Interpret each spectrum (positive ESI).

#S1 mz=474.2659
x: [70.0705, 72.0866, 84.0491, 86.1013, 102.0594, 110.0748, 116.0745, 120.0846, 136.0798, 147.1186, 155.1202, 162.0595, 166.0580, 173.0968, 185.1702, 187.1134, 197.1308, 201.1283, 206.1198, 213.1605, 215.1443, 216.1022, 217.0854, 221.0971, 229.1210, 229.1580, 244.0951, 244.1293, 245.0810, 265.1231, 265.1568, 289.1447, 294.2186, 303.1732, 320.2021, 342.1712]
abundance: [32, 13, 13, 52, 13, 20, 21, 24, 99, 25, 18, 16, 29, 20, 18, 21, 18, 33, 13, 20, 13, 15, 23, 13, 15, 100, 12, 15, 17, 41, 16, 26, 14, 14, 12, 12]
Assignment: No confident formula. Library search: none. Elutes at 2.9 min.

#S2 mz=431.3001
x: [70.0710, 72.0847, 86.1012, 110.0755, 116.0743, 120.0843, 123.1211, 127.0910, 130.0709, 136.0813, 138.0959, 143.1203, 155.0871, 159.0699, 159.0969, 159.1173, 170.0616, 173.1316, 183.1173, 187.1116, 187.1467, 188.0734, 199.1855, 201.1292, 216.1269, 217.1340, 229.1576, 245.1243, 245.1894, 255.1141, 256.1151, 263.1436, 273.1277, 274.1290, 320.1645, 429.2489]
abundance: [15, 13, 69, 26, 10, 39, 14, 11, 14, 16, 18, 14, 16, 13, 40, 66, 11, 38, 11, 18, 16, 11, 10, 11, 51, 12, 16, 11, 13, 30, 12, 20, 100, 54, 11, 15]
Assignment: No confident formula. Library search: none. Elutes at 3.7 min.

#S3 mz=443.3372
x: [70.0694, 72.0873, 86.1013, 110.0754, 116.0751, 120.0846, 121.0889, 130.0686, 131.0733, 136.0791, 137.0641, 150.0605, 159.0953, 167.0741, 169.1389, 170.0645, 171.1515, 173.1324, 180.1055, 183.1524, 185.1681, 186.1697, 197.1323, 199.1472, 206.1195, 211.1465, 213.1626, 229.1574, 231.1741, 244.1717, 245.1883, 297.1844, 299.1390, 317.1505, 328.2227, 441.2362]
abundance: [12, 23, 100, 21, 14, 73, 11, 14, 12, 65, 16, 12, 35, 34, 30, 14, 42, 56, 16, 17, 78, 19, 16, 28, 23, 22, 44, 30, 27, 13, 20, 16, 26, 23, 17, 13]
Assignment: No confident formula. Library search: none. Elutes at 3.8 min.

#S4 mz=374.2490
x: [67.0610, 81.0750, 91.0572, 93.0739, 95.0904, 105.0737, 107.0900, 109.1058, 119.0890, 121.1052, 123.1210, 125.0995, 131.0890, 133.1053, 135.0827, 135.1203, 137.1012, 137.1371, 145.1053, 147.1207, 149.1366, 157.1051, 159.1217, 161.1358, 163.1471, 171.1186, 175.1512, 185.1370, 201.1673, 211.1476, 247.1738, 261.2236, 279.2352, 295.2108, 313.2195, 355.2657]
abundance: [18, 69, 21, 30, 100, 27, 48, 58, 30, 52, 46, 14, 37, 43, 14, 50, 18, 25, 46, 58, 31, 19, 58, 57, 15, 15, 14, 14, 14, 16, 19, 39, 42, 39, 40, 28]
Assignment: No confident formula. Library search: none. Elutes at 4.5 min.

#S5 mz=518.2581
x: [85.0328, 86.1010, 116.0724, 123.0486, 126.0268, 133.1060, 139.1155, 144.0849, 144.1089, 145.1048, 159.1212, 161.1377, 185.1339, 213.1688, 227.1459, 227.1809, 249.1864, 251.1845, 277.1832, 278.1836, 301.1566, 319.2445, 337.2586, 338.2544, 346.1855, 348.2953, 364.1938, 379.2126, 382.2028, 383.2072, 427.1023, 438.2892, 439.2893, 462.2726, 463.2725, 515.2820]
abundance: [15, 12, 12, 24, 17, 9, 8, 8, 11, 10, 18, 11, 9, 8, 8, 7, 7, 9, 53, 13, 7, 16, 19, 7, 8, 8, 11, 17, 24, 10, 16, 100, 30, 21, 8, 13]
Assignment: Mass differences fit HPO3 to 438.2892. No confident formula. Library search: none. Elutes at 4.8 min.

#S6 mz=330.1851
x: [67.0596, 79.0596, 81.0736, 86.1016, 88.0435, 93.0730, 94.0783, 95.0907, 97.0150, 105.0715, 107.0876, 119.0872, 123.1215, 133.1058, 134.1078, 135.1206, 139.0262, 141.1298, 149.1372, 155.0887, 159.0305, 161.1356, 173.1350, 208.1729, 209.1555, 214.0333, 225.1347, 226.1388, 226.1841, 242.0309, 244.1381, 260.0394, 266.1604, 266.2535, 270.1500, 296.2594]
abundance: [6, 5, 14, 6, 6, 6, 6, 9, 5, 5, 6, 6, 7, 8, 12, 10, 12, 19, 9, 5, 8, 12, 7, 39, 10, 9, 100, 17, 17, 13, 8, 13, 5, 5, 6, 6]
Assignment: No confident formula. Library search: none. Elutes at 5.0 min.

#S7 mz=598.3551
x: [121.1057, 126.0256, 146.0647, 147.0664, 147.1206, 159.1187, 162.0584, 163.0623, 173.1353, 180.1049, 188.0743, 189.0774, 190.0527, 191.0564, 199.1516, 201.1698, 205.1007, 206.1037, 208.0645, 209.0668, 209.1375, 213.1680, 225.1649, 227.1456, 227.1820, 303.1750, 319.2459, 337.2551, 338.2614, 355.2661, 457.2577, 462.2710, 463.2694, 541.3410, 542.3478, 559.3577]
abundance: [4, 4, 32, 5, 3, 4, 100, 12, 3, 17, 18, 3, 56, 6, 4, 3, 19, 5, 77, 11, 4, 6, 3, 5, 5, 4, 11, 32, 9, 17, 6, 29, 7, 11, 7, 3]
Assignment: Candidate ion formulas, none certain: C30H52N3O7S+ 0.11. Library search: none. Elutes at 5.7 min.

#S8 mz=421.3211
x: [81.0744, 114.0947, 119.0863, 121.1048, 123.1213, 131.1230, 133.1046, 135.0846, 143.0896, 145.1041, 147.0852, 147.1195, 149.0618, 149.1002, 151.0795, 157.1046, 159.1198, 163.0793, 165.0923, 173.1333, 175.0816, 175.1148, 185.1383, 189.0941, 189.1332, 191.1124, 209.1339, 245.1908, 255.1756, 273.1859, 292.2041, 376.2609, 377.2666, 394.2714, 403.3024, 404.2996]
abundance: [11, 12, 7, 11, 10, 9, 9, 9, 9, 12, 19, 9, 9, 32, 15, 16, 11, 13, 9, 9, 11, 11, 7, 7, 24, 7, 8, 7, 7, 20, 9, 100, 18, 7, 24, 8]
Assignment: Mass differences fit C2H7N to 376.2609. No confident formula. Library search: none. Elutes at 5.8 min.

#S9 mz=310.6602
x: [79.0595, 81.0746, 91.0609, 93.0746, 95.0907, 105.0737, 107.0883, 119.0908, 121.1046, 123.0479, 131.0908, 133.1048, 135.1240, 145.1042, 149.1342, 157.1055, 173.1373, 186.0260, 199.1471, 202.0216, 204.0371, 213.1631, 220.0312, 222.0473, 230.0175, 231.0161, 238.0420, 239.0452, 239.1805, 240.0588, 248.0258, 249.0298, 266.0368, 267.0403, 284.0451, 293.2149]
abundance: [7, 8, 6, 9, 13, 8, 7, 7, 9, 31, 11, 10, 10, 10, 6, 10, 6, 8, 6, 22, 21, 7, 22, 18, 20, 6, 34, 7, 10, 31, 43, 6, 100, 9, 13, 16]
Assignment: No confident formula. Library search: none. Elutes at 6.3 min.

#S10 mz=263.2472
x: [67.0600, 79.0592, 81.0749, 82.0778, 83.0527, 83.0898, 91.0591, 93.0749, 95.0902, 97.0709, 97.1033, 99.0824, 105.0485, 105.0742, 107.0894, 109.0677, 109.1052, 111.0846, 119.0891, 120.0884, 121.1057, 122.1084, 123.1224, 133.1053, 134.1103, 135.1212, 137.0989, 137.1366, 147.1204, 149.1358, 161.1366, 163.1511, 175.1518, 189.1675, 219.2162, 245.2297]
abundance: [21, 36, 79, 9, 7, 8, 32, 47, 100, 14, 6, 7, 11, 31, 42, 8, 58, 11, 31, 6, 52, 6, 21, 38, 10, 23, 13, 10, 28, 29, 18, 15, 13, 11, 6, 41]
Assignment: No confident formula. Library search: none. Elutes at 6.8 min.

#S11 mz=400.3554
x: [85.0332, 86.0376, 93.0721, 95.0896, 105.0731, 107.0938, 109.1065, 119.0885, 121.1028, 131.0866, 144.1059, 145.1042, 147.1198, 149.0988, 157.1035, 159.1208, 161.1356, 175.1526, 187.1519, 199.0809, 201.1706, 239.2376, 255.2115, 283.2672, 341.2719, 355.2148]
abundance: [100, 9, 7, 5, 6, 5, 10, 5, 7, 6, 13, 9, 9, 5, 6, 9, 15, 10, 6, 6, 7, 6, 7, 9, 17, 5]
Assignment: No confident formula. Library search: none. Elutes at 6.9 min.

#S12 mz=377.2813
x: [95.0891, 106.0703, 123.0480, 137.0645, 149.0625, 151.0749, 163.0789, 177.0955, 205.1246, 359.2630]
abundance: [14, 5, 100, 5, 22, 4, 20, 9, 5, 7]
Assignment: Best ion formula, uncertain: C22H37N2O3+. Some main peaks are unassigned, so the spectrum may be mixed. Elutes at 7.0 min.

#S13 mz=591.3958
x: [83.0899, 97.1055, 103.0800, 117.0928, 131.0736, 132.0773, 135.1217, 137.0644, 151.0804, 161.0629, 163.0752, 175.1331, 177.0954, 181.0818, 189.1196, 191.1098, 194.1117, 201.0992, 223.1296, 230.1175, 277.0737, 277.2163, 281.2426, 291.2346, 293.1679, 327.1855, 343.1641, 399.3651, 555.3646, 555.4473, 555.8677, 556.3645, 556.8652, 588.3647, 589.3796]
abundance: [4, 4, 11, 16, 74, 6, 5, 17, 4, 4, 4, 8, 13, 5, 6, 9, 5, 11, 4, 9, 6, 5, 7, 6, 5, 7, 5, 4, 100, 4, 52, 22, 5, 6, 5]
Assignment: Best ion formula, uncertain: C34H55O8+. A better scan would help confirm this. Elutes at 7.3 min.

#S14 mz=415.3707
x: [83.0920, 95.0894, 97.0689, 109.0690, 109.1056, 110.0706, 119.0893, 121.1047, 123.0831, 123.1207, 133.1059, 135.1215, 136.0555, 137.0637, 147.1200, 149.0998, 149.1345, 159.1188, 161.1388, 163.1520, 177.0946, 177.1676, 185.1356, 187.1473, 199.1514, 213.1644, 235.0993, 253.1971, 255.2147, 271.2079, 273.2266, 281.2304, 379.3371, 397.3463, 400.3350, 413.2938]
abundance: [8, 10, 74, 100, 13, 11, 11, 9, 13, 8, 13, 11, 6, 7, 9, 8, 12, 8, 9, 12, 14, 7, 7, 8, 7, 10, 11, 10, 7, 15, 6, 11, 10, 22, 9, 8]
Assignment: No confident formula. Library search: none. Elutes at 8.5 min.

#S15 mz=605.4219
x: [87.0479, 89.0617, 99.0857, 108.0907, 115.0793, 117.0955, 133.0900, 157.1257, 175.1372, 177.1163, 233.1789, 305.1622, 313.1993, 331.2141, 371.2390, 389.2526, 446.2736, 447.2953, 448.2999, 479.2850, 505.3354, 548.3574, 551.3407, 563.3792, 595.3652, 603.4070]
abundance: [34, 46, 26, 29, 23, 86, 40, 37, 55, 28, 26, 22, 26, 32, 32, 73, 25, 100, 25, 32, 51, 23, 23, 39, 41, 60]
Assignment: Mass differences fit C3H6 to 563.3792. No confident formula. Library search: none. Elutes at 9.4 min.

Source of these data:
Source: Mus musculus
Mass spectrometer: impact
Study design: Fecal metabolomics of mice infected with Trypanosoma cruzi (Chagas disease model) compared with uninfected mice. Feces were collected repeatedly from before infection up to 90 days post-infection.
Health: healthy
Infection phase: post
Latitude and longitude as deposited: 32.84 N, 117.26 W
Time: day 24 post-infection
Material: feces
Treatment: uninfected control
Extract: 50% methanol
Method: LC-MS C18 positive ESI, maXis Impact
Accession: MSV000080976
